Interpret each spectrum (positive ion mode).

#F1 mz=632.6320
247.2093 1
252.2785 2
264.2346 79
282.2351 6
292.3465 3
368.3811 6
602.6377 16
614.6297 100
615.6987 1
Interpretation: Ion formula C42H82NO2+; adduct and structure open. This scan alone may not settle the call. RT 65.6 min.

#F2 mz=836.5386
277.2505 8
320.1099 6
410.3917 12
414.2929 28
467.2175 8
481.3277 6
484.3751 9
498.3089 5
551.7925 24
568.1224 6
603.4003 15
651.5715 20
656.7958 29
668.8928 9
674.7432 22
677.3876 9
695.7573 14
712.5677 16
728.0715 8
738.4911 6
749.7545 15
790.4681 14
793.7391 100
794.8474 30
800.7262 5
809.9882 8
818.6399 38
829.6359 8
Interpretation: Ion formula C46H79NO10P+; adduct and structure open. This scan alone may not settle the call. RT 66.2 min.

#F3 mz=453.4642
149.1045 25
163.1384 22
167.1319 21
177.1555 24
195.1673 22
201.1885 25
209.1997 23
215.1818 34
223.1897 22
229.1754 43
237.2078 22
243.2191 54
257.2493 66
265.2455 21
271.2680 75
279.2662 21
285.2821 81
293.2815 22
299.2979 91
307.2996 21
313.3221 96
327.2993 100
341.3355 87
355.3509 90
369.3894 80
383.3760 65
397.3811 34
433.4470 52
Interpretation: Tentative composition C30H61O2+. Much of the strong signal is not assigned to this ion. RT 65.8 min.

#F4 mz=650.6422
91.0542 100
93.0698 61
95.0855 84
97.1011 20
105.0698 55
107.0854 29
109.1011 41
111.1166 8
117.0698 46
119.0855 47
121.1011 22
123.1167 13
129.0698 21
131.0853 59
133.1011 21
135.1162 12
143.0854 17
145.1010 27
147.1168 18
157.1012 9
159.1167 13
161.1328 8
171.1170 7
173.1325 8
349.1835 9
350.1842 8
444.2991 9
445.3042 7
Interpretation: Tentative composition C42H84NO3+. Another ion of the same compound would help confirm this. RT 65.6 min.
Peak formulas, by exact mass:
91.0542 C7H7+
93.0698 C7H9+
95.0855 C7H11+
97.1011 C7H13+
105.0698 C8H9+
107.0854 C8H11+
109.1011 C8H13+
111.1166 C8H15+
117.0698 C9H9+
119.0855 C9H11+
121.1011 C9H13+
123.1167 C9H15+
129.0698 C10H9+
131.0853 C10H11+
133.1011 C10H13+
135.1162 C10H15+
143.0854 C11H11+
145.1010 C11H13+
147.1168 C11H15+
157.1012 C12H13+
159.1167 C12H15+
161.1328 C12H17+
171.1170 C13H15+
173.1325 C13H17+

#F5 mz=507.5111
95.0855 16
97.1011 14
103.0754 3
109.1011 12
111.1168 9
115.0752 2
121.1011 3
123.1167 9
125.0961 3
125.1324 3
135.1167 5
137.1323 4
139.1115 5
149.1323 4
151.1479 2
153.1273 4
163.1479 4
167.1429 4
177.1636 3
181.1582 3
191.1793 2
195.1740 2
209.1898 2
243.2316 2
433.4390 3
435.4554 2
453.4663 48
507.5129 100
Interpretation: Tentative composition C34H67O2+. RT 65.7 min.
Peak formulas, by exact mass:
95.0855 C7H11+
97.1011 C7H13+
103.0754 C5H11O2+
109.1011 C8H13+
111.1168 C8H15+
121.1011 C9H13+
123.1167 C9H15+
125.0961 C8H13O+
125.1324 C9H17+
135.1167 C10H15+
137.1323 C10H17+
139.1115 C9H15O+
149.1323 C11H17+
151.1479 C11H19+
153.1273 C10H17O+
163.1479 C12H19+
167.1429 C11H19O+
177.1636 C13H21+
181.1582 C12H21O+
191.1793 C14H23+
195.1740 C13H23O+
209.1898 C14H25O+
243.2316 C15H31O2+
433.4390 C30H57O+ (C4H10O lost)
435.4554 C30H59O+ (C4H8O lost)
453.4663 C30H61O2+ (C4H6 lost)
507.5129 C34H67O2+ (precursor)

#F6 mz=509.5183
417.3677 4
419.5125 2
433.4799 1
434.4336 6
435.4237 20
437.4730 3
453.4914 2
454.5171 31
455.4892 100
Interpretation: Tentative composition C34H67O2+. What was isolated is the M+2 isotope of that ion. RT 65.9 min.

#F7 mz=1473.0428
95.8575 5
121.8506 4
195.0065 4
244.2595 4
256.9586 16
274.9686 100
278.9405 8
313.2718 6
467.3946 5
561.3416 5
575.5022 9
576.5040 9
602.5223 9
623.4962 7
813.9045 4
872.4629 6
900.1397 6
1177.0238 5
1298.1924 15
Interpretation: Tentative composition C81H152NO17P2+. Another ion of the same compound would help confirm this. RT 66.3 min.

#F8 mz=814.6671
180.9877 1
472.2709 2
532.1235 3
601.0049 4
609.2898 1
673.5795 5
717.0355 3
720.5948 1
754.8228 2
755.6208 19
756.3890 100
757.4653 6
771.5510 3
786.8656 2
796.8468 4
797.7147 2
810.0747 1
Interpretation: Tentative composition C54H88NO4+. This scan alone may not settle the call. Much of the strong signal is not assigned to this ion. RT 65.5 min.

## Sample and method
Organism or sample type: Mus musculus
Mass spectrometer: LTQ Orbitrap Velos
Method: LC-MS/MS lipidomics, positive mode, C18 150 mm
Extract: MPLEx chloroform/methanol, lipid phase
Strain: C57BL/6J
Time: 4 days
Material: brain cortex
Treatment: mock (PBS)
Dataset: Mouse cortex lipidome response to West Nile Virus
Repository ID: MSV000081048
